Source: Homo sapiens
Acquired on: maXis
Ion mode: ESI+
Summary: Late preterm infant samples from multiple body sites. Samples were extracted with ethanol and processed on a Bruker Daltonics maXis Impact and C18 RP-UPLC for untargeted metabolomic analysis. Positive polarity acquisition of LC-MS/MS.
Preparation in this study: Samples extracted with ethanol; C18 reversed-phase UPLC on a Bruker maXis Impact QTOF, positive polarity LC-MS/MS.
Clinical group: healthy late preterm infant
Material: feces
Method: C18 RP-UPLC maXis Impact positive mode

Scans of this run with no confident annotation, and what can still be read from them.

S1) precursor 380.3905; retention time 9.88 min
strong (>30%): 380.3912 [C25H50NO+ (precursor)]
medium (5-30%): 156.1393 [C9H18NO+] 83.0859 [C6H11+] 72.0485
weak (<5%): 268.3004 [C18H38N+]
Call: Best ion formula, uncertain: C25H50NO+. Estimated probability 0.61.
Candidates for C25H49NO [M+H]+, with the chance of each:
- 0.23 N-[(Z)-octadec-9-enyl]heptanamide, CCCCCCCCC=CCCCCCCCCNC(=O)CCCCCC
- 0.04 N-propyldocos-13-enamide, CCCCCCCCC=CCCCCCCCCCCCC(=O)NCCC
- 0.03 N-octadecylcyclohexanecarboxamide, CCCCCCCCCCCCCCCCCCNC(=O)C1CCCCC1
- 0.70 other

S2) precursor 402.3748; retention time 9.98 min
strong (>30%): 402.3752 [C27H48NO+ (precursor)] 150.0926 [C9H12NO+]
medium (5-30%): 400.3087 399.3106 151.0966 133.0661 [C9H9O+] 132.0815 [C9H10N+] 107.0878 [C8H11+]
weak (<5%): 387.3889 386.3774 163.0759 134.0722 133.9744 117.9579 115.9642 105.0711 [C8H9+] 105.0357 [C7H5O+]
Call: C27H48NO+; most likely C27H47NO as [M+H]+. No structure assigned. Estimated probability 0.74.
Candidates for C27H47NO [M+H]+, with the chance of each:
- 0.18 N-octadecyl-3-phenylpropanamide, CCCCCCCCCCCCCCCCCCNC(=O)CCc1ccccc1
- 0.11 CCCCCCCCCCCCCCCCCCNC(=O)c1ccc(CC)cc1 (in silico)
- 0.71 other

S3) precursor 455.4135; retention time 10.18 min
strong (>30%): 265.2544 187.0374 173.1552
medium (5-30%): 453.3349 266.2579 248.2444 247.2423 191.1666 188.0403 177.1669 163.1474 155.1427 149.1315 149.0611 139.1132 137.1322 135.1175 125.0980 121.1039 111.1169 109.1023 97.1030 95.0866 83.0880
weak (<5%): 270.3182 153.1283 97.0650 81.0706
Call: C28H55O4+; most likely C28H54O4 as [M+H]+. No structure assigned.
